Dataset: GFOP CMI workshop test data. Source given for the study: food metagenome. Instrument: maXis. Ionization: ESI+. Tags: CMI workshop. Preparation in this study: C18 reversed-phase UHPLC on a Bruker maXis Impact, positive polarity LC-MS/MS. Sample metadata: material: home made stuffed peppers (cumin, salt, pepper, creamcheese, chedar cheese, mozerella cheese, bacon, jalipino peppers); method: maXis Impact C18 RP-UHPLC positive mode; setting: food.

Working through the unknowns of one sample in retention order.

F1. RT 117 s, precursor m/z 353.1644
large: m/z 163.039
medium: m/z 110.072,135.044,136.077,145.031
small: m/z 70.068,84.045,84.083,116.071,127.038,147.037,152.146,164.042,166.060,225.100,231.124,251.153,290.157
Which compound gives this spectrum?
Low-mass fragments fit 84.045 C4H6NO+. Candidate ion formulas, none certain: C16H25N4O3S+, score 0.10. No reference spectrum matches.

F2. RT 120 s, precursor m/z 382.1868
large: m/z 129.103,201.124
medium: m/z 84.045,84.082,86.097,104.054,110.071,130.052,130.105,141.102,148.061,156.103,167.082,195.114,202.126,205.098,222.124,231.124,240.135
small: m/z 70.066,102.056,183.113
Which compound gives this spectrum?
Ion formula probably C17H29NNaO7+. Another ion of the same compound would help confirm this. Confidence 0.54.
Fragment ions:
  231.124: C11H19O5+ loss of C6H10NNaO2
  201.124: C12H18NaO+ loss of C5H11NO6
  156.103: C8H14NO2+
  148.061: C5H10NO4+
  130.052: C5H8NO3+
  102.056: C4H8NO2+
  86.097: C5H12N+
  84.082: C5H10N+
  84.045: C4H6NO+
  70.066: C4H8N+

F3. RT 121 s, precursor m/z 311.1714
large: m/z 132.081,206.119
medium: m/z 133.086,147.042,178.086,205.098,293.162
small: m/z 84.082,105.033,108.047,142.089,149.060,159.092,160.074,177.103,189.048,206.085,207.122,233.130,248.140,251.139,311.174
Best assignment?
Precursor loses H2O to 293.162. Candidate ion formulas, none certain: C14H23N4O4+, score 0.65. Top candidate: [M+H]+ of C14H22N4O4. If C14H23N4O4+: main product ions: 293.162 C14H21N4O3+, 251.139 C13H19N2O3+, 248.140 C13H18N3O2+, 233.130 C13H17N2O2+, 206.119 C12H16NO2+, 205.098 C11H13N2O2+, 178.086 C10H12NO2+, 177.103 C10H13N2O+, 159.092 C10H11N2+, 149.060 C9H9O2+, 132.081 C9H10N+, 105.033 C7H5O+, 84.082 C5H10N+. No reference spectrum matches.

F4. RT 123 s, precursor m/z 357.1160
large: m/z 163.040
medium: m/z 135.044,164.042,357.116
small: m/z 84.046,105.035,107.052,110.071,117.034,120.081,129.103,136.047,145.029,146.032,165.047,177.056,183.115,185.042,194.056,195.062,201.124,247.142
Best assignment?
Formula: undetermined. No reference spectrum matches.

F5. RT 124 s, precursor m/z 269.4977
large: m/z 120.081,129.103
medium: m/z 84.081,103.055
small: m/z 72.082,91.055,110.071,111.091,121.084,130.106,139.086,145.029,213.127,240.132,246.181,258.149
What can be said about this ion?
Formula: undetermined. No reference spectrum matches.

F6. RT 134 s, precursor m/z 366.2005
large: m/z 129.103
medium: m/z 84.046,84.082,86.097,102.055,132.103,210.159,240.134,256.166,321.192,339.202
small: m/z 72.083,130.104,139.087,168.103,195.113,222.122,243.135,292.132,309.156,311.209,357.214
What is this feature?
Low-mass fragments fit 102.055 C4H8NO2+, 86.097 C5H12N+, 84.082 C5H10N+, 84.046 C4H6NO+. Formula: undetermined. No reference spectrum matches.

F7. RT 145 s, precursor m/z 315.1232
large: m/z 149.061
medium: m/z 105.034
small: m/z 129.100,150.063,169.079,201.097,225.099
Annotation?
Likely Diethylene glycol dibenzoate, O=C(OCCOCCOC(=O)c1ccccc1)c1ccccc1 or a close isomer (C18H18O5, [M+H]+). Confidence 0.88.
Fragment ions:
  149.061: C9H9O2+ loss of C9H10O3
  105.034: C7H5O+
Candidates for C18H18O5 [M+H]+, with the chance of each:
  Diethylene glycol dibenzoate, O=C(OCCOCCOC(=O)c1ccccc1)c1ccccc1 (0.42)
  not listed (0.58)

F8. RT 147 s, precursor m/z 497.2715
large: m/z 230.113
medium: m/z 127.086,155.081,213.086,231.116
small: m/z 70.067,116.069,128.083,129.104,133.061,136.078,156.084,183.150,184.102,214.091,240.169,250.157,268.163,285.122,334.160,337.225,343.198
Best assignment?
[M+H]+ of C22H36N6O7; a weak lead is CCC(C)C(NC(=O)C1CCCN1C(=O)CN)C(=O)N1CCCC1C(=O)NC(CC(N)=O)C(=O)O or something close to it. Confidence 0.52.
Fragment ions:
  230.113: C9H16N3O4+
  213.086: C9H13N2O4+
  155.081: C7H11N2O2+
  133.061: C4H9N2O3+
  127.086: C6H11N2O+
Candidates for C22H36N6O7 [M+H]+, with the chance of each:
  CCC(C)C(NC(=O)C1CCCN1C(=O)CN)C(=O)N1CCCC1C(=O)NC(CC(N)=O)C(=O)O (0.30)
  CC(C)CC(NC(=O)C1CCCN1C(=O)CN)C(=O)N1CCCC1C(=O)NC(CC(N)=O)C(=O)O (in silico) (0.10)
  not listed (0.60)

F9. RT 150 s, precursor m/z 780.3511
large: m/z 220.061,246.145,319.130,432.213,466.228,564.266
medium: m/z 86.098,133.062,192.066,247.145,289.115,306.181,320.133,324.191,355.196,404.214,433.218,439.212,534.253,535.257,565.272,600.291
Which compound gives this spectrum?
Precursor loses C6H12O6 to 600.291. Low-mass fragments fit 86.098 C5H12N+. Formula: undetermined. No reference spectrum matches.

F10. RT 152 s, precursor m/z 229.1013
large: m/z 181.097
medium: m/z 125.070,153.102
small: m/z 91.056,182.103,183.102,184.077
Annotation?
[M+H]+ of C10H16N2O2S; a weak lead is cyclo(methionylpropyl), CSCCC1NC(=O)C2CCCN2C1=O or something close to it. Confidence 0.59.
Fragment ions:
  181.097: C9H13N2O2+ loss of CH4S
  153.102: C8H13N2O+ loss of C2H4OS
  125.070: C6H9N2O+ loss of C4H8OS
Candidates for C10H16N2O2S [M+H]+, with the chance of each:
  cyclo(methionylpropyl), CSCCC1NC(=O)C2CCCN2C1=O (0.59)
  not listed (0.41)

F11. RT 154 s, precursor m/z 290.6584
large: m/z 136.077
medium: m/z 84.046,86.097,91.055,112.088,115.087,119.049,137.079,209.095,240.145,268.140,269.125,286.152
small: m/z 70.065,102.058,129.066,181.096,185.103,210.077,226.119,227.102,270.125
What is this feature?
Low-mass fragments fit 86.097 C5H12N+, 84.046 C4H6NO+, 70.065 C4H8N+. Formula: undetermined. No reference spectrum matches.

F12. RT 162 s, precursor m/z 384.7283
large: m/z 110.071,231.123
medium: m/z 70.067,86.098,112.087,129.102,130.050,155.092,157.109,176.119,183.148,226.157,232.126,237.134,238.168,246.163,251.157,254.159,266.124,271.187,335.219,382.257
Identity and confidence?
Low-mass fragments fit 130.050 C5H8NO3+, 86.098 C5H12N+. Formula: undetermined. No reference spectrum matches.

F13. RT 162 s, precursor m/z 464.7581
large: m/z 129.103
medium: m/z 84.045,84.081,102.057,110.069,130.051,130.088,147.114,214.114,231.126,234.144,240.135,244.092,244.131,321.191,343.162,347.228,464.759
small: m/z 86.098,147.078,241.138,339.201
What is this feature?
Low-mass fragments fit 130.088 C6H12NO2+, 86.098 C5H12N+, 84.081 C5H10N+, 84.045 C4H6NO+. Formula: undetermined. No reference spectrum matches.

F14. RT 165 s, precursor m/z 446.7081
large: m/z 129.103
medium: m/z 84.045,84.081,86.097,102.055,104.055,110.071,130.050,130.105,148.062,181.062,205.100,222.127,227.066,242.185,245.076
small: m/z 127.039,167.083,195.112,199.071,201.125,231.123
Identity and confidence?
Low-mass fragments fit 130.050 C5H8NO3+, 102.055 C4H8NO2+, 86.097 C5H12N+, 84.081 C5H10N+, 84.045 C4H6NO+. Formula: undetermined. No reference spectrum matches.

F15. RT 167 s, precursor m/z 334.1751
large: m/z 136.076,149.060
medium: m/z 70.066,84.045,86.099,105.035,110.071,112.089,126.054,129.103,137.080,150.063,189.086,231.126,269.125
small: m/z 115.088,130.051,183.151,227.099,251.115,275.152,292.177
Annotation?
Low-mass fragments fit 115.088 C5H11N2O+, 84.045 C4H6NO+, 70.066 C4H8N+. Candidate ion formulas, none certain: C17H24N3O4+, score 0.14. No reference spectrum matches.

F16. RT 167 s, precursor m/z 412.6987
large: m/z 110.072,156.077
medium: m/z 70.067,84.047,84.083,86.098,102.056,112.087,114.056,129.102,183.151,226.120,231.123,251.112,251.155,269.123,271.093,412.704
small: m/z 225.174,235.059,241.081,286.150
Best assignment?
Low-mass fragments fit 114.056 C5H8NO2+, 102.056 C4H8NO2+, 86.098 C5H12N+. Formula: undetermined. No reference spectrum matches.

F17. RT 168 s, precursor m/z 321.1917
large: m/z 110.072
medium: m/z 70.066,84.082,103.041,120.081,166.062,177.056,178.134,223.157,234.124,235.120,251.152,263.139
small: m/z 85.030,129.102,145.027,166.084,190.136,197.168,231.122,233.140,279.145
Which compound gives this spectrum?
Low-mass fragments fit 120.081 C8H10N+, 85.030 C4H5O2+, 84.082 C5H10N+, 70.066 C4H8N+. Candidate ion formulas, none certain: C16H25N4O3+, score 0.20. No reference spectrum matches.

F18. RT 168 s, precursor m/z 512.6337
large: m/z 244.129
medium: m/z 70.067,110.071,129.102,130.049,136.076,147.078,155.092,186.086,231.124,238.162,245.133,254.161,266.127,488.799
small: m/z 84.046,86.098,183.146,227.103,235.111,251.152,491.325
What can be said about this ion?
Low-mass fragments fit 86.098 C5H12N+, 84.046 C4H6NO+, 70.067 C4H8N+. Formula: undetermined. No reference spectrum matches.

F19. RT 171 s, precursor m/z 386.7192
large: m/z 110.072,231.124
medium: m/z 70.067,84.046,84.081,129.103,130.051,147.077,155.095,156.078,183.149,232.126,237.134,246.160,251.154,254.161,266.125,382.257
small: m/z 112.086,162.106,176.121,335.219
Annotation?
Low-mass fragments fit 84.081 C5H10N+, 70.067 C4H8N+. Formula: undetermined. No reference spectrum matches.

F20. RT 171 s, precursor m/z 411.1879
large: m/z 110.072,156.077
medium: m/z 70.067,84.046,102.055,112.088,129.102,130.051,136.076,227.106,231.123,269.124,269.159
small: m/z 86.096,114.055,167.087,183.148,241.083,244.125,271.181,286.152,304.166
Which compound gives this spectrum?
Precursor loses C6H12O6 to 231.123. Low-mass fragments fit 114.055 C5H8NO2+, 102.055 C4H8NO2+, 86.096 C5H12N+. Formula: undetermined. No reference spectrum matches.

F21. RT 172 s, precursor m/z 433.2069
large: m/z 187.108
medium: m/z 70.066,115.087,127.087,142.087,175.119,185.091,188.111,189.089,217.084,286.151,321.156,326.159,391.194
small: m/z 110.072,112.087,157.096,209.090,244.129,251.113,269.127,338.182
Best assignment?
Precursor loses C2H2O to 391.194. Low-mass fragments fit 115.087 C5H11N2O+, 70.066 C4H8N+. Formula: undetermined. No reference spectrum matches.

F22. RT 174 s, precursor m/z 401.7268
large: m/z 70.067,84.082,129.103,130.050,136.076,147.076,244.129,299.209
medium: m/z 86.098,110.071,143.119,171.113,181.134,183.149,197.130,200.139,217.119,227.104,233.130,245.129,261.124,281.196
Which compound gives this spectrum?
Low-mass fragments fit 130.050 C5H8NO3+, 86.098 C5H12N+, 84.082 C5H10N+, 70.067 C4H8N+. Formula: undetermined. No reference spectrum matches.
